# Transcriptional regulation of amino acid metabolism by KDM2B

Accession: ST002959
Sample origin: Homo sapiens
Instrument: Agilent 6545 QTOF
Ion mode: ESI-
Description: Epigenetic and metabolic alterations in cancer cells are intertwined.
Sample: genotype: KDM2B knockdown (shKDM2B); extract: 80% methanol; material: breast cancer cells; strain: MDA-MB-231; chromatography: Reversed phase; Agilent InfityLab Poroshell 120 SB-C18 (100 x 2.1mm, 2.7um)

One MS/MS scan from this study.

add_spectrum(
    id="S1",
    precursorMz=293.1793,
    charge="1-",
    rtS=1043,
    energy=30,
    peaks=[(75.0611, 6), (96.9585, 120, "HO4S-"), (130.0153, 18), (131.0123, 26), (133.0163, 6), (148.0262, 6), (219.0269, 10), (232.0475, 8), (233.0060, 10), (244.9830, 6), (247.0215, 9), (252.9862, 8), (272.9964, 7), (293.1789, 999, "precursor")]
)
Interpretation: [M-H]- of C14H30O4S; a weak lead is sodium-tetradecyl-sulfate, CCCCC(CC)CCC(CC(C)C)OS(=O)(=O)O or something close to it. Class: Organic sulfuric acids and derivatives.
Chance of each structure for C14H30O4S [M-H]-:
  sodium-tetradecyl-sulfate, CCCCC(CC)CCC(CC(C)C)OS(=O)(=O)O 0.54
  Myristyl sulfate, CCCCCCCCCCCCCCOS(=O)(=O)O 0.16
  none of these 0.30
